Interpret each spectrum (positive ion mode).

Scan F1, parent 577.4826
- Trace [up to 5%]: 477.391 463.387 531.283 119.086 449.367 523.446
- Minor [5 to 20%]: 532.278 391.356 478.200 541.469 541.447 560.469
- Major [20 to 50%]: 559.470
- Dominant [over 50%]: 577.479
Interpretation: Likely formula C36H64O5 ([M+H]+, ion C36H65O5+). Estimated probability 0.76. Elutes at 3.5 min.
Peaks: 119.086 C9H11+; 391.356 C26H47O2+; 477.391 C30H53O4+; 559.470 C36H63O4+ loss of H2O; 577.479 precursor

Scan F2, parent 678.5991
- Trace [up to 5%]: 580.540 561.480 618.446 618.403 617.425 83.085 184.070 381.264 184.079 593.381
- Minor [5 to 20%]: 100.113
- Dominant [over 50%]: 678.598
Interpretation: Low-mass fragments fit 100.113 C6H14N+, 83.085 C6H11+. Elutes at 3.5 min.

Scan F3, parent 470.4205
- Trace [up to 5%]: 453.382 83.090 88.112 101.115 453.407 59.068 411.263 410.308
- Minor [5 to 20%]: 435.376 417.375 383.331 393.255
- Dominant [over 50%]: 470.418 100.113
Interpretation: Ion formula C28H56NO4+; adduct and structure open. This scan alone may not settle the call. Estimated probability 0.96. Elutes at 3.6 min.
Peaks: 417.375 C28H49O2+ loss of 2 H2O + NH3; 470.418 precursor

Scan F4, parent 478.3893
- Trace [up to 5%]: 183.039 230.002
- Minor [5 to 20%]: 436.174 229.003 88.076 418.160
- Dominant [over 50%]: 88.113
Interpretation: Ion formula probably C29H52NO4+. This scan alone may not settle the call. Elutes at 3.8 min.

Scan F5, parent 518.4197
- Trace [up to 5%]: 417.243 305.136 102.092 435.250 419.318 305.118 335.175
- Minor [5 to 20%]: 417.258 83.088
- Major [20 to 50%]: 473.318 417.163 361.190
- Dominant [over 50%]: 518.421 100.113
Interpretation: Low-mass fragments fit 102.092 C5H12NO+, 100.113 C6H14N+. Elutes at 4.6 min.

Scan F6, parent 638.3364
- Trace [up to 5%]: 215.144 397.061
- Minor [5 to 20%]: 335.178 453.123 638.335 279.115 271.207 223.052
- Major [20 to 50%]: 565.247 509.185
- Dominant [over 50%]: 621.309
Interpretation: Ion formula probably C33H54NO7P2+. Estimated probability 0.59. Elutes at 4.7 min.
Candidates for C33H50O7P2 [M+NH4]+, with the chance of each: CC(C)(C)c1ccc(OP2OCC3(CO2)COP(=O)(Oc2ccc(C(C)(C)C)cc2C(C)(C)C)OC3)c(C(C)(C)C)c1 (0.39); not listed (0.61)
Peaks: 223.052 C11H12O3P+; 271.207 C19H27O+; 453.123 C21H27O7P2+; 509.185 C25H35O7P2+; 565.247 C29H43O7P2+ loss of C4H11N; 621.309 C33H51O7P2+ loss of NH3; 638.335 precursor

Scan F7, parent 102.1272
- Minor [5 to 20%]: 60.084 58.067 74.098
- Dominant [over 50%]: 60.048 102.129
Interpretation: Ion formula probably C6H16N+. Elutes at 5.0 min.

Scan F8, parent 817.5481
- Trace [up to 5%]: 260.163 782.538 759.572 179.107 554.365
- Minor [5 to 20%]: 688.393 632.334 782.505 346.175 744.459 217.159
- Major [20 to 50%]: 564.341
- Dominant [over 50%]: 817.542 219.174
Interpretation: Likely formula C48H69N3O7 ([M+NH4]+, ion C48H73N4O7+). Estimated probability 0.73. Elutes at 5.3 min.
Candidates for C48H69N3O7 [M+NH4]+, with the chance of each: CC(C)(C)c1cc(Cn2c(=O)n(Cc3cc(C(C)(C)C)c(O)c(C(C)(C)C)c3)c(=O)n(C(O)c3cc(C(C)(C)C)c(O)c(C(C)(C)C)c3)c2=O)cc(C(C)(C)C)c1O (in silico) (0.12); CC(C)(C)c1cc(Cn2c(=O)n(Cc3cc(C(C)(C)C)c(O)c(C(C)(C)C)c3)c(=O)n(Cc3cc(C(C)(C)C)c(O)c(C(C)(C)CO)c3)c2=O)cc(C(C)(C)C)c1O (in silico) (0.04); not listed (0.84)
Peaks: 179.107 C11H15O2+; 217.159 C15H21O+; 219.174 C15H23O+; 346.175 C18H24N3O4+; 564.341 C33H46N3O5+; 632.334 C36H46N3O7+; 688.393 C40H54N3O7+; 744.459 C44H62N3O7+ loss of C4H11N; 817.542 precursor

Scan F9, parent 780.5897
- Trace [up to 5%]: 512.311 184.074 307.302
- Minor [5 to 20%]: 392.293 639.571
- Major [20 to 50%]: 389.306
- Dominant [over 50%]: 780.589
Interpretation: Tentatively the lipid PE O-40:5 (C45H82NO7P, [M+H]+). Estimated probability 0.52. Elutes at 7.6 min.
Peaks: 389.306 C25H41O3+; 512.311 C27H47NO6P+; 639.571 C43H75O3+; 780.589 precursor

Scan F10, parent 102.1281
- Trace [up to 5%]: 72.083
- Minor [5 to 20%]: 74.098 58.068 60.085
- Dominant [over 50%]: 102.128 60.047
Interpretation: Likely formula C6H15N ([M+H]+, ion C6H16N+). Elutes at 8.0 min.

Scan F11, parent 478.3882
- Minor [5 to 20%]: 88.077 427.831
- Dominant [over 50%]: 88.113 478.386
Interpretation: Ion formula probably C29H52NO4+. Estimated probability 0.87. Elutes at 8.4 min.
Peaks: 88.077 C4H10NO+; 88.113 C5H14N+; 478.386 precursor

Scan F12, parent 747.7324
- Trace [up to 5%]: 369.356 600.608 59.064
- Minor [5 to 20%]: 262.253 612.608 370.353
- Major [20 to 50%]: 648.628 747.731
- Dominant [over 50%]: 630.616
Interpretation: Tentative formulas, best first: C48H95N2O3+ 0.72. If right, neutral C48H94N2O3, [M+H]+. Under C48H95N2O3+: main product ions: 648.628 C42H82NO3+, 630.616 C42H80NO2+, 262.253 C18H32N+. Elutes at 8.6 min.

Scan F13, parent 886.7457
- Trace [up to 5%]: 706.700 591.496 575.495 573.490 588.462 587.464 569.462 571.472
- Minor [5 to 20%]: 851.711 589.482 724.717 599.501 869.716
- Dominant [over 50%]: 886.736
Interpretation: Precursor loses NH3 to 869.716, H2O + NH3 to 851.711. Elutes at 8.9 min.

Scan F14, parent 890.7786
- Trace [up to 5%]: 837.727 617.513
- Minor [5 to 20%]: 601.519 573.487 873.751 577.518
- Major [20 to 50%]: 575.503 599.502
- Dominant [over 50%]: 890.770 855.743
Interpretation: Precursor loses NH3 to 873.751, H2O + NH3 to 855.743. Elutes at 9.1 min.

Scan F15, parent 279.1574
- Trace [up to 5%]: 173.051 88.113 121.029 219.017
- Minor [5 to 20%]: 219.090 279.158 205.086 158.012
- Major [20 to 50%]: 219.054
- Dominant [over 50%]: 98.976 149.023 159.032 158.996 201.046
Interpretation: Probably not a sample metabolite as such: calcium adduct ion, CaC10H27N2O4+. Estimated probability 0.73. Elutes at 11.3 min.

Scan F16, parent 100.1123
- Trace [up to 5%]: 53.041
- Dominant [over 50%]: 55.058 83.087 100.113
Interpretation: Ion formula C6H14N+; adduct and structure open. Elutes at 11.3 min.

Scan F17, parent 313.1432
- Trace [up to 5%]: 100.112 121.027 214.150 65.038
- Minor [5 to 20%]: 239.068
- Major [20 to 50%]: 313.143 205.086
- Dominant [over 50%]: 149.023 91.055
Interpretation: Likely Benzyl butyl phthalate, CCCCOC(=O)c1ccccc1C(=O)OCc1ccccc1 or a close isomer (C19H20O4, [M+H]+). Estimated probability 0.81. Elutes at 17.9 min.
Candidates for C19H20O4 [M+H]+, with the chance of each: Benzyl butyl phthalate, CCCCOC(=O)c1ccccc1C(=O)OCc1ccccc1 (0.45); not listed (0.55)
Peaks: 91.055 C7H7+; 149.023 C8H5O3+; 205.086 C12H13O3+; 313.143 precursor

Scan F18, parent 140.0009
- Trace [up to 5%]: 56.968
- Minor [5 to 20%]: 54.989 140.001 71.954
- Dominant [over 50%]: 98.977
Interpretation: Reads as inorganic or metal-containing ion. Estimated probability 0.80. Elutes at 18.0 min.

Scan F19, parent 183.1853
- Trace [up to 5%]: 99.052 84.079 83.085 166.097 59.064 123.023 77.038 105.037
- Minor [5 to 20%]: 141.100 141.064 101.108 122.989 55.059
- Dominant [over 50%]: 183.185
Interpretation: Ion formula probably C11H23N2+. This scan alone may not settle the call. Elutes at 18.1 min.

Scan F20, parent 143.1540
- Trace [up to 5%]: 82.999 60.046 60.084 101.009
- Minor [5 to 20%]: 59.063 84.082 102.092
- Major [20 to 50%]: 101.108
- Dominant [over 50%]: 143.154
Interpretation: Likely formula C8H18N2 ([M+H]+, ion C8H19N2+). Estimated probability 0.87. Elutes at 18.3 min.
Candidates for C8H18N2 [M+H]+, with the chance of each: N,N'-di(propan-2-yl)ethene-1,2-diamine, CC(C)NC=CNC(C)C (0.06); N,N'-di(propan-2-yl)ethanimidamide, CC(=NC(C)C)NC(C)C (0.06); not listed (0.88)
Peaks: 84.082 C5H10N+ loss of C3H9N; 101.108 C5H13N2+ loss of C3H6; 143.154 precursor

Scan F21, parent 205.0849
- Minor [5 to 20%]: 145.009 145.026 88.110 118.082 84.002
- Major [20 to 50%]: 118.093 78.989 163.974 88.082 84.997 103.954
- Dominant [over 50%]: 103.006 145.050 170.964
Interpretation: Probably not a sample metabolite as such: calcium adduct ion, CaC6H17N2O3+. This scan alone may not settle the call. Estimated probability 0.70. Elutes at 18.4 min.

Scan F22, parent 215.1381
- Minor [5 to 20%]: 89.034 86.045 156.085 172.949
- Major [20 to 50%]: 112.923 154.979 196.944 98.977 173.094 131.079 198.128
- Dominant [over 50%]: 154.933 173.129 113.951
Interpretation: Precursor loses C2H2O to 173.129. Elutes at 18.5 min.

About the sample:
Source: Homo sapiens
Sample metadata: material: plasma; clinical group: scleroderma, low risk of PAH; treatment: peak exercise; method: reversed-phase LC-MS, positive mode, QTOF
Dataset: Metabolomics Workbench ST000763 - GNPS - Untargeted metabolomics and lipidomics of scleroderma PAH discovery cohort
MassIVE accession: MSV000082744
